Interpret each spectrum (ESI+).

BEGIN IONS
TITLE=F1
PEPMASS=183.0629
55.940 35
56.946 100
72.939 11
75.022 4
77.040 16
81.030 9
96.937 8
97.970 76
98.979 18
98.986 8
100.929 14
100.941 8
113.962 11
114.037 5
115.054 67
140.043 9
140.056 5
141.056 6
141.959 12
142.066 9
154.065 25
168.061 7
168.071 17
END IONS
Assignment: Ion formula C7H12NaO4+; adduct and structure open. Another ion of the same compound would help confirm this. Some main peaks are unassigned, so the spectrum may be mixed. Retention 9.7 min.

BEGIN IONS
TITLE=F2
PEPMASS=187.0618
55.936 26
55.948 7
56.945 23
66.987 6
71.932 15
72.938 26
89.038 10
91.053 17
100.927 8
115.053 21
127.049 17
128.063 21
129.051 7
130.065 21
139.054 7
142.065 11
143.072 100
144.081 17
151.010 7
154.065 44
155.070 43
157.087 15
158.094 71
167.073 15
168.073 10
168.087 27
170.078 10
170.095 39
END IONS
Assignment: Precursor loses CO2 to 143.072. Fragments with one fitting formula: 130.065 C9H8N+. Commonly read as 130.065 (indole methylene), though other structures fit. Formula: undetermined. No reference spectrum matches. Retention 9.7 min.

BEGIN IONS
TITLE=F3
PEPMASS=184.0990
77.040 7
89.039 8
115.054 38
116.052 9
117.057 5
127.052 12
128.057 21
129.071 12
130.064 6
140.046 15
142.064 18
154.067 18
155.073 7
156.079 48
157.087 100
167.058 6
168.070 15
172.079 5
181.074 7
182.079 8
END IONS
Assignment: Fragments with one fitting formula: 129.071 C10H9+, 115.054 C9H7+, 77.040 C6H5+. Formula: undetermined. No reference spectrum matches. Retention 9.7 min.

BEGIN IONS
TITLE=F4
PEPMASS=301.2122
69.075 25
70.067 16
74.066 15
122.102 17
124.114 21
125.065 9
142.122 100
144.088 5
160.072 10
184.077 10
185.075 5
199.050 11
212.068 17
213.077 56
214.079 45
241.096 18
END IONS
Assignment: Best ion formula, uncertain: C15H29N2O4+. Retention 9.7 min.

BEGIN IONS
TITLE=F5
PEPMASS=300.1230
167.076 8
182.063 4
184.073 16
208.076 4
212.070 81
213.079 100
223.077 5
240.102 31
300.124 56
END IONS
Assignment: Precursor loses C2H4O2 to 240.102. C17H18NO4+; most likely C17H17NO4 as [M+H]+. No structure assigned. Retention 9.8 min.

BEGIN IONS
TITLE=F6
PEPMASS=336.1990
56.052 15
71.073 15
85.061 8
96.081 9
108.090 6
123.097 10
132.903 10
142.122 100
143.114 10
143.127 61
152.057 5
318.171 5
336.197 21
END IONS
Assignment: Best ion formula, uncertain: C18H27N2O4+. What was isolated is the M+1 isotope of that ion. Retention 9.8 min.

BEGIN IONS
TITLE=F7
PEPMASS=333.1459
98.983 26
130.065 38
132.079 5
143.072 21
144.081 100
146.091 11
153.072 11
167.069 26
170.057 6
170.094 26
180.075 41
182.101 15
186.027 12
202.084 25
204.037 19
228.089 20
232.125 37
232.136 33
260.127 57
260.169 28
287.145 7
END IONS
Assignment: Precursor loses C8H13NO5 to 130.065. Fragments with one fitting formula: 144.081 C10H10N+, 130.065 C9H8N+. Commonly read as 130.065 (indole methylene), though other structures fit. Formula: undetermined. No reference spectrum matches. Retention 9.9 min.

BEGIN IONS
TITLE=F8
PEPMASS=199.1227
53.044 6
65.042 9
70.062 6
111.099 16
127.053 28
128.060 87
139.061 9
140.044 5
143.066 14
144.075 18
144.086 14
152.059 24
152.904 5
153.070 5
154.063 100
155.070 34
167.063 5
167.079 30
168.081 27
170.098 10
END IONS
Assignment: Precursor loses CH5N to 168.081. Main product ions: 170.098 C12H12N+, 168.081 C12H10N+. C13H15N2+; most likely C13H14N2 as [M+H]+. No structure assigned. Some main peaks are unassigned, so the spectrum may be mixed. Retention 9.9 min.

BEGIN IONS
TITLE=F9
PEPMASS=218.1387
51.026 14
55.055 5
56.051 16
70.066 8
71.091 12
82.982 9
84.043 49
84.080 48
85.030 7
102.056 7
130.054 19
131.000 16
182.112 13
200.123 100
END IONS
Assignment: Ion formula C10H20NO4+; adduct and structure open. Some main peaks are unassigned, so the spectrum may be mixed. Retention 9.9 min.

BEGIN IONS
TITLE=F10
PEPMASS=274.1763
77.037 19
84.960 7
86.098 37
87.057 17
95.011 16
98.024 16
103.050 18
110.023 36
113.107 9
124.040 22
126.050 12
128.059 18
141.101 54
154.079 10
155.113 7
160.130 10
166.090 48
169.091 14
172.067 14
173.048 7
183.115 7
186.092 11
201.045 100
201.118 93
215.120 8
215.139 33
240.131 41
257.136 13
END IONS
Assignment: Fragments with one fitting formula: 113.107 C6H13N2+, 98.024 C4H4NO2+. Formula: undetermined. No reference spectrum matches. Retention 9.9 min.

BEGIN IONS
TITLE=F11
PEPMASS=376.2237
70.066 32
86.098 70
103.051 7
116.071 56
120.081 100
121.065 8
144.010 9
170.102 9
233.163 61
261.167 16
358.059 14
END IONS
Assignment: [M+H]+ of C20H29N3O4; a weak lead is Leu-Phe-Pro, CC(C)CC(N)C(=O)NC(Cc1ccccc1)C(=O)N1CCCC1C(=O)O or something close to it. Retention 9.9 min.
Candidates for C20H29N3O4 [M+H]+, with the chance of each: Leu-Phe-Pro, CC(C)CC(N)C(=O)NC(Cc1ccccc1)C(=O)N1CCCC1C(=O)O (0.13); Ile-Phe-Pro, CCC(C)C(N)C(=O)NC(Cc1ccccc1)C(=O)N1CCCC1C(=O)O (0.09); Phe-Leu-Pro, CC(C)CC(NC(=O)C(N)Cc1ccccc1)C(=O)N1CCCC1C(=O)O (0.04); Phe-Ile-Pro, CCC(C)C(NC(=O)C(N)Cc1ccccc1)C(=O)N1CCCC1C(=O)O (0.04); something else (0.70)

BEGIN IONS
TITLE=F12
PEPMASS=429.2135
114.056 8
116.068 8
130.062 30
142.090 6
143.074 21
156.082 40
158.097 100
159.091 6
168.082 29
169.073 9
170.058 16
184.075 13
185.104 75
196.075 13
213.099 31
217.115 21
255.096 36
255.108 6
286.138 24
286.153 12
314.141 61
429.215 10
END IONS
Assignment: Fragments with one fitting formula: 158.097 C11H12N+, 156.082 C11H10N+, 114.056 C5H8NO2+. Formula: undetermined. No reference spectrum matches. Retention 9.9 min.

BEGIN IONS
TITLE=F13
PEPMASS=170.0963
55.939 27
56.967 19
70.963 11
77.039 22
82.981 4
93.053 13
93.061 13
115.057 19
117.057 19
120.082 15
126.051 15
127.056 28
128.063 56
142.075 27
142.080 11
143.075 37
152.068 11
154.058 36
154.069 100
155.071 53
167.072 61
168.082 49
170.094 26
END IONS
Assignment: Ion formula C12H12N+; adduct and structure open. Some main peaks are unassigned, so the spectrum may be mixed. Retention 9.9 min.

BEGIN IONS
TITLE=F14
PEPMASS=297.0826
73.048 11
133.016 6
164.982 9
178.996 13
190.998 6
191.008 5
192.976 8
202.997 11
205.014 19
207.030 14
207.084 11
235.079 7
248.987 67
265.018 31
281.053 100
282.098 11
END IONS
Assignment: Likely siloxane background ion. Retention 9.9 min.

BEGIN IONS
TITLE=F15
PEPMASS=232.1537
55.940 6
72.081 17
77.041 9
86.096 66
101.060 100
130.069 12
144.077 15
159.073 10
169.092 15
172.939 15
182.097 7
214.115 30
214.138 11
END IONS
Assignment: Precursor loses C6H10O4 to 86.096. Best ion formula, uncertain: C11H22NO4+. Retention 9.9 min.

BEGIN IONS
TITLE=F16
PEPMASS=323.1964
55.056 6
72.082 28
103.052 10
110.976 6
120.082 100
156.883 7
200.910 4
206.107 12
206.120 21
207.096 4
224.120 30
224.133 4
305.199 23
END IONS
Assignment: C17H27N2O4+; most likely C17H26N2O4 as [M+H]+. No structure assigned. Retention 9.9 min.

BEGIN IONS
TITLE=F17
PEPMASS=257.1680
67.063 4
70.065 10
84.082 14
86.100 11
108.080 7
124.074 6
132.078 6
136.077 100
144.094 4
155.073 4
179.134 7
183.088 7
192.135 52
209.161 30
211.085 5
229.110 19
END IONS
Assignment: Fragments with one fitting formula: 84.082 C5H10N+, 70.065 C4H8N+. Formula: undetermined. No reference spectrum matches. Retention 9.9 min.

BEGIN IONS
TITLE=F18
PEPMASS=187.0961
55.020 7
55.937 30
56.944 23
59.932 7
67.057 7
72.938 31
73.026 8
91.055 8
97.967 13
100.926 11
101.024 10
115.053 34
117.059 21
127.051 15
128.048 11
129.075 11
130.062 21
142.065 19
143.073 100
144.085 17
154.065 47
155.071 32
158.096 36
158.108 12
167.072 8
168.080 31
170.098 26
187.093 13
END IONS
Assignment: Precursor loses CH4O to 155.071. Fragments with one fitting formula: 155.071 C8H11O3+, 142.065 C10H8N+. Formula: undetermined. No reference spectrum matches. Retention 10.0 min.

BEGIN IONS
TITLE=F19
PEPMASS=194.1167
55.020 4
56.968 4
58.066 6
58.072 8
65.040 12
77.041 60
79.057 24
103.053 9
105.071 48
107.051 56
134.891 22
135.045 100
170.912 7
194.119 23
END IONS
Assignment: Precursor loses C3H9N to 135.045. Best ion formula, uncertain: C11H16NO2+. The call may need more than this one scan. Retention 10.0 min.

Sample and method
Source given for the study: vinegar
MS platform: Agilent 5977B,  TripleTOF5600
Run details: material: commercial vinegar
Dataset: Comprehensive Metabolomic Comparison of Five Cereal Vinegars Using Non-Targeted and Chemical Isotope Labeling LC-MS Analysis
